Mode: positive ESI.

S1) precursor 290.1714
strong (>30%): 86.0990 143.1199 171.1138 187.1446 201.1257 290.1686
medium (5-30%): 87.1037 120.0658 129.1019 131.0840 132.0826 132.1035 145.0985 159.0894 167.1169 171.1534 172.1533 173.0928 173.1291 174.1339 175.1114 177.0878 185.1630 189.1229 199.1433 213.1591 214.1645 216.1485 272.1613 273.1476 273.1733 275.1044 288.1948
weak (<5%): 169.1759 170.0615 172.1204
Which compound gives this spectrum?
C12H24N3O5+; most likely C12H23N3O5 as [M+H]+. No structure assigned. Elutes at 1.7 min.

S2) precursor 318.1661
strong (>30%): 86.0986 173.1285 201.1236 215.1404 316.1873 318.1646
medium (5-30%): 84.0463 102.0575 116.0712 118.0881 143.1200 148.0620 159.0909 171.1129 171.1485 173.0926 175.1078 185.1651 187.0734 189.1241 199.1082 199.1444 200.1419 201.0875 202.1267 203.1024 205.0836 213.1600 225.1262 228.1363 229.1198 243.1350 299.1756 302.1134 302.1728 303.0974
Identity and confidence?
Neutral losses: C2H5NO2 to 243.1350, C5H7NO3 to 189.1241. Low-mass fragments fit 173.0926 C7H13N2O3+, 116.0712 C5H10NO2+. Formula: undetermined. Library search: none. Elutes at 1.7 min.

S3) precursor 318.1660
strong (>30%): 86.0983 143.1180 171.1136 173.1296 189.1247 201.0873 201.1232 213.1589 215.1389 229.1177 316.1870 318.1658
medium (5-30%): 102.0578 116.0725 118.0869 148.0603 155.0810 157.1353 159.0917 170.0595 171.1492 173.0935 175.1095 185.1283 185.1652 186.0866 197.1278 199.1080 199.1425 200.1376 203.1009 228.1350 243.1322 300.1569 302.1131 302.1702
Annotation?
Ion formula probably C13H24N3O6+. Estimated probability 0.77. Elutes at 1.7 min.
Structure candidates for C13H23N3O6 [M+H]+, most likely first: 5% Leu-Glu-Gly, CC(C)CC(N)C(=O)NC(CCC(=O)O)C(=O)NCC(=O)O | 4% Leu-Asp-Ala, CC(C)CC(N)C(=O)NC(CC(=O)O)C(=O)NC(C)C(=O)O | 4% Glu-Ile-Gly, CCC(C)C(NC(=O)C(N)CCC(=O)O)C(=O)NCC(=O)O | 4% Glu-Leu-Gly, CC(C)CC(NC(=O)C(N)CCC(=O)O)C(=O)NCC(=O)O | 83% something else
Peak formulas, by exact mass: 318.1658 precursor | 300.1569 C13H22N3O5+ loss of H2O | 228.1350 C10H18N3O3+ loss of C3H6O3 | 215.1389 C10H19N2O3+ | 201.1232 C9H17N2O3+ | 201.0873 C8H13N2O4+ | 199.1080 C9H15N2O3+ | 189.1247 C8H17N2O3+ | 185.1652 C10H21N2O+ | 185.1283 C9H17N2O2+ | 173.1296 C8H17N2O2+ | 173.0935 C7H13N2O3+ | 171.1492 C9H19N2O+ | 171.1136 C8H15N2O2+ | 159.0917 C10H11N2+ | 148.0603 C5H10NO4+ | 143.1180 C7H15N2O+ | 118.0869 C5H12NO2+

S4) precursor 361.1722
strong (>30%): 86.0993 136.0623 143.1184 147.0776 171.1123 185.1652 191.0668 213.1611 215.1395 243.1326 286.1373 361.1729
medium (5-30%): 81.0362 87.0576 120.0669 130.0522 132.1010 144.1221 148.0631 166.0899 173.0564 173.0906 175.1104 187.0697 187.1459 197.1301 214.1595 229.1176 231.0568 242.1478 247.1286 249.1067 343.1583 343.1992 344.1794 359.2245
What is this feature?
Ion formula probably C14H25N4O7+. Elutes at 1.7 min.

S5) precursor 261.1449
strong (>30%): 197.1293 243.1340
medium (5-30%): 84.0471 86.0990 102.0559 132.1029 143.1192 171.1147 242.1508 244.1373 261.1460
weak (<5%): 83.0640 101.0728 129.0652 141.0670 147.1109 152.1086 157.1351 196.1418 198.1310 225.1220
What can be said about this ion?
C11H21N2O5+; most likely C11H20N2O5 as [M+H]+. No structure assigned. A better scan would help confirm this. Estimated probability 0.76. Elutes at 1.7 min.
Structure candidates for C11H20N2O5 [M+H]+, most likely first: 6% Glu-Leu, CC(C)CC(NC(=O)C(N)CCC(=O)O)C(=O)O | 4% gamma-Glutamylleucine, CC(C)CC(NC(=O)CCC(N)C(=O)O)C(=O)O | 90% something else
Peak formulas, by exact mass: 261.1460 precursor | 243.1340 C11H19N2O4+ loss of H2O | 197.1293 C10H17N2O2+ loss of CH2O2 + H2O | 143.1192 C7H15N2O+ | 132.1029 C6H14NO2+ | 102.0559 C4H8NO2+

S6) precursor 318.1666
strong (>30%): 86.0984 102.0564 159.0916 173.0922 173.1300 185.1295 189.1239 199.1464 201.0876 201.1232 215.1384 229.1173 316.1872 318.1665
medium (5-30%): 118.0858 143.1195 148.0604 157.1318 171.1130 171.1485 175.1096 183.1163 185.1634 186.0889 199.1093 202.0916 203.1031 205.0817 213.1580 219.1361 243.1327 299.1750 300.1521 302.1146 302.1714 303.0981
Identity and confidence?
Ion formula probably C13H24N3O6+. Elutes at 1.7 min.

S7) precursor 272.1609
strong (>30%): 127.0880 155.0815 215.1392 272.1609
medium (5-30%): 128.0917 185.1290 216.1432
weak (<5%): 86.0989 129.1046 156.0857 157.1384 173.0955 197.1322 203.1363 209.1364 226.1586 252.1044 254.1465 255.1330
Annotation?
Tentatively Gly-Pro-Val, CC(C)C(NC(=O)C1CCCN1C(=O)CN)C(=O)O or a related isomer (C12H21N3O4, [M+H]+). Estimated probability 0.61. Elutes at 1.6 min.
Structure candidates for C12H21N3O4 [M+H]+, most likely first: 61% Gly-Pro-Val, CC(C)C(NC(=O)C1CCCN1C(=O)CN)C(=O)O | 39% something else
Peak formulas, by exact mass: 272.1609 precursor | 215.1392 C10H19N2O3+ loss of C2H3NO | 185.1290 C9H17N2O2+ loss of C3H5NO2 | 155.0815 C7H11N2O2+ | 127.0880 C6H11N2O+

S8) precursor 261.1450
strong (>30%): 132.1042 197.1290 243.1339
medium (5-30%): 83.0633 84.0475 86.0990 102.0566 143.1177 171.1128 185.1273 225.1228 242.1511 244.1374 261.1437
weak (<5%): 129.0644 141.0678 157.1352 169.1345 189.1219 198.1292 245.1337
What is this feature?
C11H21N2O5+; most likely C11H20N2O5 as [M+H]+. No structure assigned. A better scan would help confirm this. Estimated probability 0.75. Elutes at 1.7 min.
Peak formulas, by exact mass: 261.1437 precursor | 243.1339 C11H19N2O4+ loss of H2O | 197.1290 C10H17N2O2+ loss of CH2O2 + H2O | 171.1128 C8H15N2O2+ loss of C3H6O3 | 143.1177 C7H15N2O+

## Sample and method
Organism: Mus musculus
Acquired on: maXis
This injection: treatment: high-fat diet; strain: C57Bl/6; antibiotics: none; genotype: Cd8a knockout; health: SI, NASH, obese, CD8KO; time: 11 months; extract: ethanol-water (9:1); method: reverse phase C18, ESI positive, maXis Impact HD; material: feces
Title: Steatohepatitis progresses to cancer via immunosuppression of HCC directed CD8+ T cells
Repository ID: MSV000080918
